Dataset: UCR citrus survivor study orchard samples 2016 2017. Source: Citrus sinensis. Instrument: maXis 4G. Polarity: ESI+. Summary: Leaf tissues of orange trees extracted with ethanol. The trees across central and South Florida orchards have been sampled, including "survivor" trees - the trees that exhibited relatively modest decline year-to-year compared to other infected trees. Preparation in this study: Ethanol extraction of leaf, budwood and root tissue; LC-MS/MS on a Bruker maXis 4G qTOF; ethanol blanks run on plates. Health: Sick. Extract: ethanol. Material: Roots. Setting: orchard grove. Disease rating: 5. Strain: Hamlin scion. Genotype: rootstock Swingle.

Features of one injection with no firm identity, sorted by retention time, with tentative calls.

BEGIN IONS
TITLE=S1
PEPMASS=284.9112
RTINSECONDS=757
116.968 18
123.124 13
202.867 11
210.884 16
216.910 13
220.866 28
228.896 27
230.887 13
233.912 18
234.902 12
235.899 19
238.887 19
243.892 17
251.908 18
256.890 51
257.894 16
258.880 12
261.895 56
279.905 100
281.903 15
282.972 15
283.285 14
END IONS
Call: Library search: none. No confident formula.

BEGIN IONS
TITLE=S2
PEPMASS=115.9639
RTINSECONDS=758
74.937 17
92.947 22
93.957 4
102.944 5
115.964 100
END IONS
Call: Likely inorganic or metal-containing ion.

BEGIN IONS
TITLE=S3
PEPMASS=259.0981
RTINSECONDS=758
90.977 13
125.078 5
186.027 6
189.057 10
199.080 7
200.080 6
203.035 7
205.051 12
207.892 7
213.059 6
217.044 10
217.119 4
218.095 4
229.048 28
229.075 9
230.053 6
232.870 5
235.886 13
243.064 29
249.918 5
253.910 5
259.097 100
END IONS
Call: Composition C15H15O4+; not identified further. A better scan would help confirm this.

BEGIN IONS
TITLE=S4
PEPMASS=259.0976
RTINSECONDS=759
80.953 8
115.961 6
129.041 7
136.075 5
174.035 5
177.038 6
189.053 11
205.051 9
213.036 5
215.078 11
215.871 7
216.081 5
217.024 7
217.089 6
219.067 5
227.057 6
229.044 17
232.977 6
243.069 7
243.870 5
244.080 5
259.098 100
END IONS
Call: Composition C15H15O4+; not identified further. A better scan would help confirm this.

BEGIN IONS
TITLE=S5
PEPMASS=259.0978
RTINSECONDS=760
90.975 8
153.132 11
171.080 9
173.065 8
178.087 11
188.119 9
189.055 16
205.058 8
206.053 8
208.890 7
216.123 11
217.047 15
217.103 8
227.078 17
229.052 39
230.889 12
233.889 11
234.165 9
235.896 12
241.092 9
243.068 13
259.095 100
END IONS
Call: Composition C15H15O4+; not identified further. A better scan would help confirm this. Much of the strong signal is not assigned to this ion.

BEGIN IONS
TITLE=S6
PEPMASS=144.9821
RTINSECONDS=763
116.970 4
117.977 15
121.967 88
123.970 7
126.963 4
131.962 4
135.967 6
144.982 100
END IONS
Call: Likely inorganic or metal-containing ion.

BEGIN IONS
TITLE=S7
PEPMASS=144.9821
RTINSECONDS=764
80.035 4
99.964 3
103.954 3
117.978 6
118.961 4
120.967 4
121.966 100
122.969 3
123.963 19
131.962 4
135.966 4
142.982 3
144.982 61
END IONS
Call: Likely inorganic or metal-containing ion.

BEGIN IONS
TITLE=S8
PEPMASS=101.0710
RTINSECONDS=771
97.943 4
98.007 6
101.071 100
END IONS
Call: Best ion formula, uncertain: C4H9N2O+.

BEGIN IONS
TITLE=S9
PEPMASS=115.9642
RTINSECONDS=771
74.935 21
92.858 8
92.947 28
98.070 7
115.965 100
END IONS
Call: Likely inorganic or metal-containing ion. A better scan would help confirm this.

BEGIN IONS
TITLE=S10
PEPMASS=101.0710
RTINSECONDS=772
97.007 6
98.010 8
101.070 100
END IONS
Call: Best ion formula, uncertain: C4H9N2O+.

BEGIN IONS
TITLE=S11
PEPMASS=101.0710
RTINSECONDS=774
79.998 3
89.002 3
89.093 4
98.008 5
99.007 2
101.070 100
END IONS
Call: Best ion formula, uncertain: C4H9N2O+.

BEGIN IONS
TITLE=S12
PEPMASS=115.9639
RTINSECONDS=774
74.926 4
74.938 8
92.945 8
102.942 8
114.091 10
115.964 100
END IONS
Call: Likely inorganic or metal-containing ion. A better scan would help confirm this.

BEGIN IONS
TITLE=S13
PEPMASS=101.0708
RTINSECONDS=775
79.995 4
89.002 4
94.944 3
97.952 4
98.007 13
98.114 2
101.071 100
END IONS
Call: Best ion formula, uncertain: C4H9N2O+. A better scan would help confirm this.

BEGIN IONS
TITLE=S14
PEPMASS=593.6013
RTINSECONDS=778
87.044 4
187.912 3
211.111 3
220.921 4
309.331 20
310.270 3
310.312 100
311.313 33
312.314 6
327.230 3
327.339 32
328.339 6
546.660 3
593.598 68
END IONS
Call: Best ion formula, uncertain: C38H77N2O2+. This spectrum alone may not be enough to confirm it.
Assigned peaks: 87.044 C4H7O2+; 310.312 C20H40NO+; 327.339 C20H43N2O+; 593.598 C38H77N2O2+ precursor
Candidates for C38H76N2O2 [M+H]+, with the chance of each: CCCCCCCCCCCCCCCCCC(=O)NCCNC(=O)CCCCCCCCCCCCCCCCC, p=36%; none of these, p=64%

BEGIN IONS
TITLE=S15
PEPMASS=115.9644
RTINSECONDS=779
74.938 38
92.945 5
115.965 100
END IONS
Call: Likely inorganic or metal-containing ion. A better scan would help confirm this.

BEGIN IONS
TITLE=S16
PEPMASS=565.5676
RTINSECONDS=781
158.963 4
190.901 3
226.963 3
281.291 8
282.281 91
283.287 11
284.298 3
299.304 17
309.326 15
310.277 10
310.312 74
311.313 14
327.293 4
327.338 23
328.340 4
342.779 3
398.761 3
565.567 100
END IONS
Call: [M+H]+ of C36H72N2O2; probably N-[2-(hexadecanoylamino)ethyl]octadecanamide, CCCCCCCCCCCCCCCCCC(=O)NCCNC(=O)CCCCCCCCCCCCCCC or a near isomer.
Assigned peaks: 282.281 C18H36NO+; 299.304 C18H39N2O+; 309.326 C20H41N2+; 310.312 C20H40NO+; 327.338 C20H43N2O+; 565.567 C36H73N2O2+ precursor
Candidates for C36H72N2O2 [M+H]+, with the chance of each: N-[2-(hexadecanoylamino)ethyl]octadecanamide, CCCCCCCCCCCCCCCCCC(=O)NCCNC(=O)CCCCCCCCCCCCCCC, p=71%; none of these, p=29%

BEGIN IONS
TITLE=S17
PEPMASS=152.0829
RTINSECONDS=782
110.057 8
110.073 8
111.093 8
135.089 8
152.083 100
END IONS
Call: Best ion formula, uncertain: C7H10N3O+. A better scan would help confirm this.

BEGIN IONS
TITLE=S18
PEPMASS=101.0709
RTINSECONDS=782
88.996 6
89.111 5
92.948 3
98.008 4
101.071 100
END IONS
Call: Composition C4H9N2O+; not identified further. A better scan would help confirm this.

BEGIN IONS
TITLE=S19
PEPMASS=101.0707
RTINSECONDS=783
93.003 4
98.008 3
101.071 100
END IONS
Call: Best ion formula, uncertain: C4H9N2O+. A better scan would help confirm this.

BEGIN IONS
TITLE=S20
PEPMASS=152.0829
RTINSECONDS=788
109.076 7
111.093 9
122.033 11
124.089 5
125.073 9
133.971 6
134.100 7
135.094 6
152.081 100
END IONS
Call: Best ion formula, uncertain: C7H10N3O+. A better scan would help confirm this.

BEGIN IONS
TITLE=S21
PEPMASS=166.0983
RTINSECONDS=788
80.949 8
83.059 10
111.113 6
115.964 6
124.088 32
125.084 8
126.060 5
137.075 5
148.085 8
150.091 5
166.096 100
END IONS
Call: C8H12N3O+; most likely C8H11N3O as [M+H]+. No structure assigned. A better scan would help confirm this.
Assigned peaks: 83.059 C4H7N2+ (loss of C4H5NO); 124.088 C6H10N3+ (loss of C2H2O); 166.096 C8H12N3O+ precursor

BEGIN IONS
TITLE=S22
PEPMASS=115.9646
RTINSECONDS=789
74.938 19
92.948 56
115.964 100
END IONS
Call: Probably not a sample metabolite as such: nickel adduct ion, NiC2H4NO+.
